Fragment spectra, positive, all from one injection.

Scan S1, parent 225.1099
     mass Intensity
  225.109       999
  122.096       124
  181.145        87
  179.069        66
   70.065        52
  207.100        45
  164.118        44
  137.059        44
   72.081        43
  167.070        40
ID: Precursor loses H2O to 207.100, C2H6O to 179.069. Low-mass fragments fit 164.118 C9H14N3+, 122.096 C8H12N+, 72.081 C4H10N+, 70.065 C4H8N+. Possible markers: 70.065 (proline immonium). Formula: undetermined. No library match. Elutes at 0.6 min.

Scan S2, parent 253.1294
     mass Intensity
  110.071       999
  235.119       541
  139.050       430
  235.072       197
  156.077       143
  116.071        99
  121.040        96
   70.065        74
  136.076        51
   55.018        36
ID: Tentatively Histidylproline, NC(Cc1c[nH]cn1)C(=O)N1CCCC1C(=O)O or a related isomer (C11H16N4O3, [M+H]+). Class: Carboxylic acids and derivatives. Elutes at 0.4 min.
Peaks:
- 70.065: C4H8N+
- 110.071: C5H8N3+
- 116.071: C5H10NO2+
- 121.040: C6H5N2O+
- 136.076: C8H10NO+
- 139.050: C6H7N2O2+
- 156.077: C6H10N3O2+
- 235.119: C11H15N4O2+
Chance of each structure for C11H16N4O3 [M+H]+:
- 0.51 Histidylproline, NC(Cc1c[nH]cn1)C(=O)N1CCCC1C(=O)O
- 0.03 Pro-His, O=C(O)C(Cc1cnc[nH]1)NC(=O)C1CCCN1
- 0.46 other

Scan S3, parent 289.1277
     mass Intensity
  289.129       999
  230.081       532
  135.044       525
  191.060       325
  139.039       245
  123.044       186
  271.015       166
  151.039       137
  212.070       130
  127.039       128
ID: Low-mass fragments fit 139.039 C7H7O3+, 127.039 C6H7O3+, 123.044 C7H7O2+. Formula: undetermined. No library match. Elutes at 0.6 min.

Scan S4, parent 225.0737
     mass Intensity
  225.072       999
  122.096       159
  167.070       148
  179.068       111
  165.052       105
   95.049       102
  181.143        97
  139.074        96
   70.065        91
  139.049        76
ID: Precursor loses CH2O2 to 179.068, C2H4O2 to 165.052, C3H2O3 to 139.074. Low-mass fragments fit 70.065 C4H8N+. Possible markers: 70.065 (proline immonium). Formula: undetermined. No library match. Elutes at 0.5 min.

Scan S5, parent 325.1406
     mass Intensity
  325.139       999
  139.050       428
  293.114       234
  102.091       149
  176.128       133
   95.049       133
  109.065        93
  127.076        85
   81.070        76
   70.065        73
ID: Best ion formula, uncertain: C15H21N2O6+. Elutes at 0.6 min.
Peaks:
- 70.065: C4H8N+
- 81.070: C6H9+
- 95.049: C6H7O+
- 102.091: C5H12NO+
- 109.065: C7H9O+
- 127.076: C7H11O2+
- 139.050: C6H7N2O2+
- 293.114: C14H17N2O5+
- 325.139: C15H21N2O6+ (precursor)
Chance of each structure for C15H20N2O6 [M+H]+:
- 0.12 COC(=O)CC1CCC(NC(=O)c2ncccc2O)C(CO)O1 (in silico)
- 0.88 other

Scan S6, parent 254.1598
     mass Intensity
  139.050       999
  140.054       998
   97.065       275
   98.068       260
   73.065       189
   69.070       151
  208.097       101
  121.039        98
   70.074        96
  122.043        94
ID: Best ion formula, uncertain: C10H24NO6+. A better scan would help confirm this. Elutes at 0.5 min.

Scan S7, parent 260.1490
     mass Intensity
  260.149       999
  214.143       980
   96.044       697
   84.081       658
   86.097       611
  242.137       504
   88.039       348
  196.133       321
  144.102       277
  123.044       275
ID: Ion formula C12H22NO5+; adduct and structure open. Class: Carboxylic acids and derivatives. A better scan would help confirm this. Elutes at 0.5 min.
Peaks:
- 84.081: C5H10N+
- 86.097: C5H12N+
- 88.039: C3H6NO2+
- 96.044: C5H6NO+
- 123.044: C7H7O2+
- 144.102: C7H14NO2+
- 196.133: C11H18NO2+
- 214.143: C11H20NO3+
- 260.149: C12H22NO5+ (precursor)

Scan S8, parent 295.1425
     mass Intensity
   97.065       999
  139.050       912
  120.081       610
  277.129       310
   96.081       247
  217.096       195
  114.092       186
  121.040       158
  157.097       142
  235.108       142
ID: Best ion formula, uncertain: C13H19N4O4+. Elutes at 0.5 min.
Peaks:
- 96.081: C6H10N+
- 97.065: C6H9O+
- 114.092: C6H12NO+
- 120.081: C8H10N+
- 121.040: C6H5N2O+
- 139.050: C6H7N2O2+
- 157.097: C7H13N2O2+
- 217.096: C12H13N2O2+
- 235.108: C12H15N2O3+
- 277.129: C13H17N4O3+

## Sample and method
Source: Homo sapiens
Mass spectrometer: Q Exactive
Sample metadata: treatment: bacteriophage therapy with antibiotics; method: C18 reverse phase, positive ESI, Q Exactive; time: day 1; clinical group: Staphylococcus aureus device infection; material: skin swab; extract: ethanol-water (1:1)
Study: Bacteriophage
Accession: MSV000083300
